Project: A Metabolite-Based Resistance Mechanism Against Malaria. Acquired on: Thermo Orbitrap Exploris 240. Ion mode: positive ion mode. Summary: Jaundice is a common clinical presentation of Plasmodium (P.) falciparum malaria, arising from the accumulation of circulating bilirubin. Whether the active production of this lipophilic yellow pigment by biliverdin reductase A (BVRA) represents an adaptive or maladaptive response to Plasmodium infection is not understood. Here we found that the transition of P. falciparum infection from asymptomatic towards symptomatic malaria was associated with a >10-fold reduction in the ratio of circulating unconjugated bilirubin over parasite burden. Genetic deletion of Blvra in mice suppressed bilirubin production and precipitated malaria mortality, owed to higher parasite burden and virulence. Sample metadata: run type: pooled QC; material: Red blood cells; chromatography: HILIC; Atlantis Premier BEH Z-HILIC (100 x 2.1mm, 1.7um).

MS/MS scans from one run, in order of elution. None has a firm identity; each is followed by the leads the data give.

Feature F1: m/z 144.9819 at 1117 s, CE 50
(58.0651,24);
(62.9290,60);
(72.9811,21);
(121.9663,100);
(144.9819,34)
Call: Likely inorganic or metal-containing ion. Estimated probability 0.65.

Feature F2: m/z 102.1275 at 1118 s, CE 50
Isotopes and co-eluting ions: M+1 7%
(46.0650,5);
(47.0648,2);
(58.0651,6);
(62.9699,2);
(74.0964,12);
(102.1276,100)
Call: Likely Triethylamine, CCN(CC)CC (C6H15N, [M+H]+). Likely class: Organonitrogen compounds. Estimated probability 0.70.
Possible structures for C6H15N [M+H]+ (probability): Triethylamine, CCN(CC)CC (70%); something else (30%)
Peak formulas, by exact mass: 46.0650 = C2H8N+ (loss of C4H8); 58.0651 = C3H8N+ (loss of C3H8); 74.0964 = C4H12N+ (loss of C2H4); 102.1276 = C6H16N+ precursor

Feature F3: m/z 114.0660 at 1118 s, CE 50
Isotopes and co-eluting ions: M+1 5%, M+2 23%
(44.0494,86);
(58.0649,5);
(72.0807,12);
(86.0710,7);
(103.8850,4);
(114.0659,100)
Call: Likely Creatinine, CN1CC(=O)NC1=N (C4H7N3O, [M+H]+). Estimated probability 0.87.
Possible structures for C4H7N3O [M+H]+ (probability): Creatinine, CN1CC(=O)NC1=N (87%); something else (13%)
Peak formulas, by exact mass: 44.0494 = C2H6N+ (loss of C2H2N2O); 58.0649 = C3H8N+ (loss of CN2O); 86.0710 = C3H8N3+ (loss of CO); 114.0659 = C4H8N3O+ precursor

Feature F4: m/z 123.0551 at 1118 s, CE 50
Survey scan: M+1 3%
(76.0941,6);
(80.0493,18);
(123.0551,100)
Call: Likely formula C6H6N2O ([M+H]+, ion C6H7N2O+). A better scan would help confirm this. Estimated probability 0.80.
Possible structures for C6H6N2O [M+H]+ (probability): Nicotinamide, NC(=O)c1cccnc1 (39%); Isonicotinamide, NC(=O)c1ccncc1 (9%); 4H-pyrrolo[1,2-e][1,2,5]oxadiazine, C1=NOc2cccn2C1 (4%); something else (48%)
Peak formulas, by exact mass: 80.0493 = C5H6N+ (loss of HNCO); 123.0551 = C6H7N2O+ precursor

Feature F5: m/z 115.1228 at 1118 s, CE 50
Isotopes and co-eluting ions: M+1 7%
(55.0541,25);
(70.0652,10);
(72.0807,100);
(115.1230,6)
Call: Likely formula C6H14N2 ([M+H]+, ion C6H15N2+). Estimated probability 0.74.
Possible structures for C6H14N2 [M+H]+ (probability): 2,4,5-trimethylimidazolidine, CC1NC(C)C(C)N1 (5%); 2-methyl-1,3-diazepane, CC1NCCCCN1 (4%); N'-ethenylbutane-1,4-diamine, C=CNCCCCN (4%); 2-(aziridin-1-yl)-2-methylpropan-1-amine, CC(C)(CN)N1CC1 (3%); something else (84%)
Peak formulas, by exact mass: 55.0541 = C4H7+ (loss of C2H8N2); 70.0652 = C4H8N+ (loss of C2H7N); 72.0807 = C4H10N+ (loss of C2H5N); 115.1230 = C6H15N2+ precursor

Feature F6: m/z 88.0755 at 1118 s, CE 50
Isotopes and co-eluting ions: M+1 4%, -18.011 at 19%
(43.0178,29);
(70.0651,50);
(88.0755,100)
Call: Likely formula C4H9NO ([M+H]+, ion C4H10NO+). Estimated probability 0.88.
Possible structures for C4H9NO [M+H]+ (probability): Dimethylacetamide, CC(=O)N(C)C (12%); 3-aminobutan-2-one, CC(=O)C(C)N (7%); pyrrolidin-3-ol, OC1CCNC1 (4%); 2-(1-Aziridinyl)ethanol, OCCN1CC1 (3%); something else (74%)
Peak formulas, by exact mass: 43.0178 = C2H3O+ (loss of C2H7N); 70.0651 = C4H8N+ (loss of H2O); 88.0755 = C4H10NO+ precursor

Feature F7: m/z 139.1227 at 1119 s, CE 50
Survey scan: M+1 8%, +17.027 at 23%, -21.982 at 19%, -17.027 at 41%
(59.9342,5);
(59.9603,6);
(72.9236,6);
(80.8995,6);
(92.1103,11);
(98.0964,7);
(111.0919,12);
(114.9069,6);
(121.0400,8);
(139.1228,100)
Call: Ion formula probably C8H15N2+.

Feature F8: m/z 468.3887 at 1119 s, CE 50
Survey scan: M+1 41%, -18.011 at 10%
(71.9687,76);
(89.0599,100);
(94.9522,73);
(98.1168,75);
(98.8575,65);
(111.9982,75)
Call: Ion formula probably C24H54NO7+. A better scan would help confirm this. Much of the strong signal is not assigned to this ion.

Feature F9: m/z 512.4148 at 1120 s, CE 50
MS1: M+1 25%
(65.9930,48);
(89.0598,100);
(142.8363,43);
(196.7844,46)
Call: Ion formula probably C26H58NO8+. Much of the strong signal is not assigned to this ion.

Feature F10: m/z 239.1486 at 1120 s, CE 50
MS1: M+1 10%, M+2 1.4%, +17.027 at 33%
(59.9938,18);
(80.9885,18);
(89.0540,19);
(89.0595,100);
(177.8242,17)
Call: Likely formula C10H22O6 ([M+H]+, ion C10H23O6+). Estimated probability 0.71.
Possible structures for C10H22O6 [M+H]+ (probability): pentaethylene glycol, OCCOCCOCCOCCOCCO (46%); something else (54%)
Peak formulas, by exact mass: 89.0595 = C4H9O2+ (loss of C6H14O4)

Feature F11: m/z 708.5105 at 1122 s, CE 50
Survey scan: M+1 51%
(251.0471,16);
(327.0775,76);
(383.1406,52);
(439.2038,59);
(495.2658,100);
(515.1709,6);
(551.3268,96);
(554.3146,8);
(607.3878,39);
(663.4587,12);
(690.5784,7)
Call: Ranked ion formulas (unconfirmed): C44H71NO4P+, score 0.44.

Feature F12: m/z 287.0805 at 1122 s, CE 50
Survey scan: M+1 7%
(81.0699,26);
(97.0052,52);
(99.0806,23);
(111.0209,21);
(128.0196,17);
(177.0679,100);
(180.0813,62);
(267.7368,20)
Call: Ion formula probably C9H21O6P2+. Estimated probability 0.70.
Possible structures for C9H20O6P2 [M+H]+ (probability): CCC1(COP(C)(=O)OC)COP(C)(=O)OC1 (27%); something else (73%)
Peak formulas, by exact mass: 81.0699 = C6H9+; 97.0052 = CH6O3P+ (loss of C8H15O3P); 99.0806 = C6H11O+ (loss of C3H10O5P2); 111.0209 = C2H8O3P+ (loss of C7H13O3P); 177.0679 = C7H14O3P+ (loss of C2H7O3P)

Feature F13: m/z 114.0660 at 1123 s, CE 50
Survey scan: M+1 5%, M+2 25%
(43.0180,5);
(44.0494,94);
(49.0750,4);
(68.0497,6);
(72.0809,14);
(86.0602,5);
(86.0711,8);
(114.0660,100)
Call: Likely Creatinine, CN1CC(=O)NC1=N (C4H7N3O, [M+H]+). Likely class: Carboxylic acids and derivatives. Estimated probability 0.87.
Possible structures for C4H7N3O [M+H]+ (probability): Creatinine, CN1CC(=O)NC1=N (87%); something else (13%)
Peak formulas, by exact mass: 43.0180 = C2H3O+ (loss of C2H5N3); 44.0494 = C2H6N+ (loss of C2H2N2O); 86.0711 = C3H8N3+ (loss of CO); 114.0660 = C4H8N3O+ precursor

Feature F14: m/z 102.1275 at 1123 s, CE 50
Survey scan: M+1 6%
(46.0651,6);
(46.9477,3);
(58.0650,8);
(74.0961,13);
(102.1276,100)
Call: Likely Triethylamine, CCN(CC)CC (C6H15N, [M+H]+). Estimated probability 0.71.
Possible structures for C6H15N [M+H]+ (probability): Triethylamine, CCN(CC)CC (71%); something else (29%)
Peak formulas, by exact mass: 46.0651 = C2H8N+ (loss of C4H8); 58.0650 = C3H8N+ (loss of C3H8); 74.0961 = C4H12N+ (loss of C2H4); 102.1276 = C6H16N+ precursor

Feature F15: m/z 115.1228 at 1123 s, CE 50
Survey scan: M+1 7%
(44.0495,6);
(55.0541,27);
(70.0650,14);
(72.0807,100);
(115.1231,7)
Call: Likely formula C6H14N2 ([M+H]+, ion C6H15N2+). Estimated probability 0.74.
Possible structures for C6H14N2 [M+H]+ (probability): 2,4,5-trimethylimidazolidine, CC1NC(C)C(C)N1 (5%); 2-methyl-1,3-diazepane, CC1NCCCCN1 (4%); N'-ethenylbutane-1,4-diamine, C=CNCCCCN (4%); 2-(aziridin-1-yl)-2-methylpropan-1-amine, CC(C)(CN)N1CC1 (3%); something else (84%)
Peak formulas, by exact mass: 44.0495 = C2H6N+ (loss of C4H9N); 55.0541 = C4H7+ (loss of C2H8N2); 70.0650 = C4H8N+ (loss of C2H7N); 72.0807 = C4H10N+ (loss of C2H5N); 115.1231 = C6H15N2+ precursor

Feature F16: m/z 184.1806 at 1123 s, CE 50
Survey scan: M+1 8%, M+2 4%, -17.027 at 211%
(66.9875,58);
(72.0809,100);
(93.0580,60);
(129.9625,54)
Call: Composition C10H22N3+; not identified further. A better scan would help confirm this. Estimated probability 0.98.
Peak formulas, by exact mass: 72.0809 = C4H10N+ (loss of C6H12N2); 93.0580 = C6H7N+•

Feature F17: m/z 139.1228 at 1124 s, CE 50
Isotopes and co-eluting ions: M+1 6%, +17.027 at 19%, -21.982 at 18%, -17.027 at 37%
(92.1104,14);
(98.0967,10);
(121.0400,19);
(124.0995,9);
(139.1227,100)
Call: Ion formula probably C8H15N2+.

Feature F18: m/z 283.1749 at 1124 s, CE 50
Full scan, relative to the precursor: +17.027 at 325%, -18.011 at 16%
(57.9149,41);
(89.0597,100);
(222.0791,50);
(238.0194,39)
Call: Ion formula probably C12H27O7+. Much of the strong signal is not assigned to this ion.

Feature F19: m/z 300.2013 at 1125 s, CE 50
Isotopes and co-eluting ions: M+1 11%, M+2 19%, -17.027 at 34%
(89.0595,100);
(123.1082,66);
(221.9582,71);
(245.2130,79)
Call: Ion formula probably C12H30NO7+. Another ion of the same compound would help confirm this. Much of the strong signal is not assigned to this ion.

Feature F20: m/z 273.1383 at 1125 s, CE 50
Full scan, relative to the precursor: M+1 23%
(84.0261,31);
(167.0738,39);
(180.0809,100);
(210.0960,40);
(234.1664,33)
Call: Ion formula probably C19H17N2+. A better scan would help confirm this.

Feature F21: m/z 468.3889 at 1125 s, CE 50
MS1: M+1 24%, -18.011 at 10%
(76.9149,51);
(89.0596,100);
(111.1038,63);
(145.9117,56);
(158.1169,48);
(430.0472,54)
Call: Ion formula probably C24H54NO7+. A better scan would help confirm this. Estimated probability 0.70.
Peak formulas, by exact mass: 158.1169 = C8H16NO2+

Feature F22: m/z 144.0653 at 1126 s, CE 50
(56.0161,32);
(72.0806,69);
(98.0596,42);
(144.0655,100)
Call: Likely formula C6H9NO3 ([M+H]+, ion C6H10NO3+). Estimated probability 0.83. The spectrum may be mixed.
Possible structures for C6H9NO3 [M+H]+ (probability): Trimethadione, CN1C(=O)OC(C)(C)C1=O (32%); 3-amino-4-ethyloxolane-2,5-dione, CCC1C(=O)OC(=O)C1N (3%); something else (65%)
Peak formulas, by exact mass: 72.0806 = C4H10N+ (loss of C2O3); 98.0596 = C5H8NO+ (loss of CH2O2); 144.0655 = C6H10NO3+ precursor

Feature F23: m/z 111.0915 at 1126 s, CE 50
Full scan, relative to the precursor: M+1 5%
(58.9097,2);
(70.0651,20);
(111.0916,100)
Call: Composition C6H11N2+; not identified further. A better scan would help confirm this. Estimated probability 0.98.
Peak formulas, by exact mass: 70.0651 = C4H8N+ (loss of C2H3N); 111.0916 = C6H11N2+ precursor

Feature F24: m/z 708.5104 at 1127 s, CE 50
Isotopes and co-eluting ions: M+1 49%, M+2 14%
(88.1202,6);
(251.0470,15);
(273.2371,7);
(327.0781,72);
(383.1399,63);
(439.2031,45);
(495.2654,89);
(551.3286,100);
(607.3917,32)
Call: Ranked ion formulas (unconfirmed): C44H71NO4P+, score 0.33.

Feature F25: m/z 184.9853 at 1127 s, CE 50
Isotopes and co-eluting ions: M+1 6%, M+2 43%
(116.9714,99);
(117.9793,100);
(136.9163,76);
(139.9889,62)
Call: Likely inorganic or metal-containing ion. Estimated probability 0.65.
